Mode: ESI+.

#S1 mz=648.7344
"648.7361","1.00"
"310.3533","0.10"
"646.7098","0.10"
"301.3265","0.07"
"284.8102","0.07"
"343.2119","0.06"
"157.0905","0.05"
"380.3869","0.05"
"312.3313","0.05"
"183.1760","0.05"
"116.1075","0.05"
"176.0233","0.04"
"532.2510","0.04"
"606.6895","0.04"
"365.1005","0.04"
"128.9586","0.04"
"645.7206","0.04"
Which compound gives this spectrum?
Best ion formula, uncertain: C45H94N+. This scan alone may not settle the call. Observed at 8.9 min.

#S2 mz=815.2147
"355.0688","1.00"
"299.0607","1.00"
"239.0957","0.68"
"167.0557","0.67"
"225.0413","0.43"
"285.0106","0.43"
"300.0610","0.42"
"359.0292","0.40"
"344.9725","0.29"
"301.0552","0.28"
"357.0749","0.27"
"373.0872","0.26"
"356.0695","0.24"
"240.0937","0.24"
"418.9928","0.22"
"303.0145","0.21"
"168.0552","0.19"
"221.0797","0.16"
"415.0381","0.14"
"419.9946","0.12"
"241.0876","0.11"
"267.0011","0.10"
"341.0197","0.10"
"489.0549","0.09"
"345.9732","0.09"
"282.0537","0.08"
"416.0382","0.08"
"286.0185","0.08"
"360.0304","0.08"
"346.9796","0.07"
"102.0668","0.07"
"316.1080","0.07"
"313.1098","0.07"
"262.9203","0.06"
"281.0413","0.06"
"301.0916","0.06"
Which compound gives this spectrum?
Reads as siloxane background ion. (p = 0.95). Observed at 9.4 min.

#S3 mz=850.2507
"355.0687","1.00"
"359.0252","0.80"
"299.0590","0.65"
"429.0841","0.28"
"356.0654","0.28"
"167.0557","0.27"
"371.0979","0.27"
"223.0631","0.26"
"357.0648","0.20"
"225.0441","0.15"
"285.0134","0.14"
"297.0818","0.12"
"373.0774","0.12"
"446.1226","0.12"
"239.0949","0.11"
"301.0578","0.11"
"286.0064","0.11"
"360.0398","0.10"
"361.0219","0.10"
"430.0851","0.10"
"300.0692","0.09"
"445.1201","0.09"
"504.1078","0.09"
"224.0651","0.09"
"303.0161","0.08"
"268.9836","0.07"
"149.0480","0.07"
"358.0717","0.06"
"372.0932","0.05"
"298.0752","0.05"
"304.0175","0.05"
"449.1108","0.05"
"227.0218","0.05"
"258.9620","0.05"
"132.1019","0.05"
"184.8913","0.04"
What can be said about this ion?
Reads as siloxane background ion. (p = 0.95). Observed at 9.4 min.

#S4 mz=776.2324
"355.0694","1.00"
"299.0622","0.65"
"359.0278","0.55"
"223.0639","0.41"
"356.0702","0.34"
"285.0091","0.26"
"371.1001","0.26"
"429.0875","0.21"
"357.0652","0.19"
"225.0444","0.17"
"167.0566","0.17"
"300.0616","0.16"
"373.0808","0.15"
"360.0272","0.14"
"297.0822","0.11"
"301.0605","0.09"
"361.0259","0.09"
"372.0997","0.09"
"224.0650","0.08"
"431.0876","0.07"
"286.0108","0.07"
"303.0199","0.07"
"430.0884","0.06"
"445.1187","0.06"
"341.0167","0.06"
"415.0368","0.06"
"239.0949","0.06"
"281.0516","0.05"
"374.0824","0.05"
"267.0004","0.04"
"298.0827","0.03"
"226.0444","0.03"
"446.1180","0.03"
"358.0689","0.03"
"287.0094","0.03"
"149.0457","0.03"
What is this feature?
Reads as siloxane background ion. (p = 0.95). Observed at 9.0 min.

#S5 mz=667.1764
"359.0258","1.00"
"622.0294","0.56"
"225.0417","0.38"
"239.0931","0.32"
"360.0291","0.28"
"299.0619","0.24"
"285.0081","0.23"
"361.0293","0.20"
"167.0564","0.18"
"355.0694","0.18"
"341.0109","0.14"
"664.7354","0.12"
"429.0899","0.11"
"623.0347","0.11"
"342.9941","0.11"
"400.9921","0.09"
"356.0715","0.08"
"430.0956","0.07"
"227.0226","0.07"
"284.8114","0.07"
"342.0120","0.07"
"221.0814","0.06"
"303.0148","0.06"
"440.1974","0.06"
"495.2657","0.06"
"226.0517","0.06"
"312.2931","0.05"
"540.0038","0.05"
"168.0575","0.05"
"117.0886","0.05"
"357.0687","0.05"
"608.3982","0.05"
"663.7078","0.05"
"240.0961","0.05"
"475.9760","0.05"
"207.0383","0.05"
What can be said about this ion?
Reads as siloxane background ion. This scan alone may not settle the call. (p = 0.93). Observed at 8.6 min.

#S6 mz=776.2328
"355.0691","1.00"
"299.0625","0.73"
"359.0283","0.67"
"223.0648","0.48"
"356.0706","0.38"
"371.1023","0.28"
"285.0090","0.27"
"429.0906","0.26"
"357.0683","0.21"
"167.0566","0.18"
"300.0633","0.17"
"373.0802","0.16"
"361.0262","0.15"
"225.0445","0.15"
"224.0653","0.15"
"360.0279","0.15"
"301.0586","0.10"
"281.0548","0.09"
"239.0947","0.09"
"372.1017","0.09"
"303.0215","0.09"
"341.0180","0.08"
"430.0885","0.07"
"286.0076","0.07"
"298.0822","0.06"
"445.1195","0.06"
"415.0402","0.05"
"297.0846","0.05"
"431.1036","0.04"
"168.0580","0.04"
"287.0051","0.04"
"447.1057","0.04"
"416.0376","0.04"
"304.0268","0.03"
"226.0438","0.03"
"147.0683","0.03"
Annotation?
Reads as siloxane background ion. (p = 0.95). Observed at 9.0 min.

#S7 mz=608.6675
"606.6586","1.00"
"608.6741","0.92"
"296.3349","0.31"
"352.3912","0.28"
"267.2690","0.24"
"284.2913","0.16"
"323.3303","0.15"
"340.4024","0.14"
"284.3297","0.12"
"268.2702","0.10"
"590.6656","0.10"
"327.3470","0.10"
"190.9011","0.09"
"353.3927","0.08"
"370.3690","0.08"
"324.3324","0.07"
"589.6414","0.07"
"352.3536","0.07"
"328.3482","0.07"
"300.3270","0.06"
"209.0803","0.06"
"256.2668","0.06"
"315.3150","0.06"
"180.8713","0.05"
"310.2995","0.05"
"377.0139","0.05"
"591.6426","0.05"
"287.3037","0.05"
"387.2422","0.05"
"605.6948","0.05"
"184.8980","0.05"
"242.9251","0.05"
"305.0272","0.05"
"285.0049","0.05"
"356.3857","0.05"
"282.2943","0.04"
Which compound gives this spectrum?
Best ion formula, uncertain: C41H86NO+. Observed at 9.1 min.

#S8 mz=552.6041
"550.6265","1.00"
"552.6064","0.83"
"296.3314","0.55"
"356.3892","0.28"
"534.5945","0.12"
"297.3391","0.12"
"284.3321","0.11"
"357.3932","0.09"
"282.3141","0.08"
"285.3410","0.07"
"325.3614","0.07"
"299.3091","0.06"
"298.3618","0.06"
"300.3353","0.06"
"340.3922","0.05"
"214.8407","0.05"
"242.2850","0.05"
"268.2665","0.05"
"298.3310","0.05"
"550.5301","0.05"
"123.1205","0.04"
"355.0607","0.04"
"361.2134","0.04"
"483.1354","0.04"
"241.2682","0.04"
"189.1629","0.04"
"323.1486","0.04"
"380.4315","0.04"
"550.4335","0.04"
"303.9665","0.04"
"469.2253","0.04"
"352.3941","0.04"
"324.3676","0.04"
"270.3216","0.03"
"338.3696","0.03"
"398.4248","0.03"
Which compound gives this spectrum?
Best ion formula, uncertain: C37H78NO+. Observed at 9.0 min.

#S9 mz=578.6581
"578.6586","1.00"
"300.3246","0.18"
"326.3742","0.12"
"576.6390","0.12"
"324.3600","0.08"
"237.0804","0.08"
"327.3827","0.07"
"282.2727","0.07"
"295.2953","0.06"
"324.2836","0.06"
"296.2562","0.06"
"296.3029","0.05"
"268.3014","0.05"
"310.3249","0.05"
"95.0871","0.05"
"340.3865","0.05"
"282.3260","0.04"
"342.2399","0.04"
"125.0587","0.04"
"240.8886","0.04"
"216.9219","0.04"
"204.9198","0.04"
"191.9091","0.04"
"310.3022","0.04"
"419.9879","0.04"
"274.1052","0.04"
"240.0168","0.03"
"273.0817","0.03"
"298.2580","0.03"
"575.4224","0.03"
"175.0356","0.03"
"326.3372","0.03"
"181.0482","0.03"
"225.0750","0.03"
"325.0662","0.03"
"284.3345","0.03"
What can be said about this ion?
Best ion formula, uncertain: C40H84N+. Observed at 9.1 min.

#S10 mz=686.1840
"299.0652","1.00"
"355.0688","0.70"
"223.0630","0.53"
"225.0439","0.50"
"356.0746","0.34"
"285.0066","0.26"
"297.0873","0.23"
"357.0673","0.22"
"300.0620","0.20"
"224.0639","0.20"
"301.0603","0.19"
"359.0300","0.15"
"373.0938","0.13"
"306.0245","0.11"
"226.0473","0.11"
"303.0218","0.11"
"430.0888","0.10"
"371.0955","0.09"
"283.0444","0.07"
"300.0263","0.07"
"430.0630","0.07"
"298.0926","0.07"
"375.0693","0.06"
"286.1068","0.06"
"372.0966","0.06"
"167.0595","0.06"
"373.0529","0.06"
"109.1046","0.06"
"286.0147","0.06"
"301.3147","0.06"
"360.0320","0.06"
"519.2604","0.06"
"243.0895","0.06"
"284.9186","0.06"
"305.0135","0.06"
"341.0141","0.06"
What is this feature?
Reads as siloxane background ion. (p = 0.95). Observed at 9.3 min.

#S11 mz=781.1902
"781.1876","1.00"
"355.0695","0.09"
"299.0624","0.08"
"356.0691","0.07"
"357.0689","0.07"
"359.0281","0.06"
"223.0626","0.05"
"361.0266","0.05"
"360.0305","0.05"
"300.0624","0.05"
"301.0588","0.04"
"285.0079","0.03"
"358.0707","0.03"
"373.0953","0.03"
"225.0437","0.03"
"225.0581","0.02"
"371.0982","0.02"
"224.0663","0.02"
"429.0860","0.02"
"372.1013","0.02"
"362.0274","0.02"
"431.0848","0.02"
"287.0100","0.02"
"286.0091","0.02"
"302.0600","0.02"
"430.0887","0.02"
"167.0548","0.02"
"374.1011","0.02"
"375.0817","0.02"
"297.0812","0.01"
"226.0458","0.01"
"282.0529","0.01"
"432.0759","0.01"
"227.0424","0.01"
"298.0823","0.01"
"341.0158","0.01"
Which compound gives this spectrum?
Reads as siloxane background ion. (p = 0.95). Observed at 9.0 min.

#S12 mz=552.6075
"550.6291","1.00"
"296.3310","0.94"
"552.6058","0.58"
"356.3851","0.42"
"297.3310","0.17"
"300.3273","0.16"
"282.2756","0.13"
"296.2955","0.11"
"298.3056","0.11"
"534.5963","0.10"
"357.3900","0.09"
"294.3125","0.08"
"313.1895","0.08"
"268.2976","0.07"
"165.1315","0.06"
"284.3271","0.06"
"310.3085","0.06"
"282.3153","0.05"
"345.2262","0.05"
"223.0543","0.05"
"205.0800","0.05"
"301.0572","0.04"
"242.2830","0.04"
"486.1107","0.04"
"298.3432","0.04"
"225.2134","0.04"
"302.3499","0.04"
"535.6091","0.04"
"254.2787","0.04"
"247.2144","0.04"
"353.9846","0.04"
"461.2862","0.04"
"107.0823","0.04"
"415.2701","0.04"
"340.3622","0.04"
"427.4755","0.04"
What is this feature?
Best ion formula, uncertain: C37H78NO+. Observed at 9.1 min.

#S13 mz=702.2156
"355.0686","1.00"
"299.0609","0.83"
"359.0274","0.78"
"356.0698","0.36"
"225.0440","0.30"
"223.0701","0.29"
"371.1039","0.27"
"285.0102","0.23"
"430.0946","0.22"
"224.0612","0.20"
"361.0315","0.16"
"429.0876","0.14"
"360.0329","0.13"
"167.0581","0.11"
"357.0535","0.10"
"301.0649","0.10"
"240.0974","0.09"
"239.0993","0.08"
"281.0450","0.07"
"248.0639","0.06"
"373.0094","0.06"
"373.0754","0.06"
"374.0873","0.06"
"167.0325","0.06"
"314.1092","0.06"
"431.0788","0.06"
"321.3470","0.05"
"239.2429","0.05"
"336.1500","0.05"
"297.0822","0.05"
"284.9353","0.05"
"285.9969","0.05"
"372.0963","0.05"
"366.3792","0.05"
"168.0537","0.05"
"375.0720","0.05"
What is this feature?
Reads as siloxane background ion. (p = 0.95). Observed at 8.7 min.

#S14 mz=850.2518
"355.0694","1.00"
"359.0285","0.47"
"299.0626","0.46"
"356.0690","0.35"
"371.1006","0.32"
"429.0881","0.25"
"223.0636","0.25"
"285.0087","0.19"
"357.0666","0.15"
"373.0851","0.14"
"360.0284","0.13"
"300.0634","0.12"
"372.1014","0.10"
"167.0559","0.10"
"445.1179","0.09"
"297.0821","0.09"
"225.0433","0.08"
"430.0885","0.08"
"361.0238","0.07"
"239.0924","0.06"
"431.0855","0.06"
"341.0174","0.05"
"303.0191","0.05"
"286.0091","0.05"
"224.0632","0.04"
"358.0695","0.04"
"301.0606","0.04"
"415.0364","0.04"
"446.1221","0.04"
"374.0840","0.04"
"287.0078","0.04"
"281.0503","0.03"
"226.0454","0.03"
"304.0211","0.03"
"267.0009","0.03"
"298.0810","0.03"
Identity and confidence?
Reads as siloxane background ion. (p = 0.95). Observed at 9.4 min.

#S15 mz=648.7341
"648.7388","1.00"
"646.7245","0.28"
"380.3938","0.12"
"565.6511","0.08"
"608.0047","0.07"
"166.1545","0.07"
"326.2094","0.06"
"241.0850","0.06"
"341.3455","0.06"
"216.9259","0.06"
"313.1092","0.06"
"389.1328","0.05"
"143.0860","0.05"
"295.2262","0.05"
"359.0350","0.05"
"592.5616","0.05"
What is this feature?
Best ion formula, uncertain: C45H94N+. This scan alone may not settle the call. Observed at 9.4 min.

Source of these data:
MS platform: maXis
Sample: run type: blank; method: C18 reversed phase, ESI positive, maXis Q-TOF
Dataset: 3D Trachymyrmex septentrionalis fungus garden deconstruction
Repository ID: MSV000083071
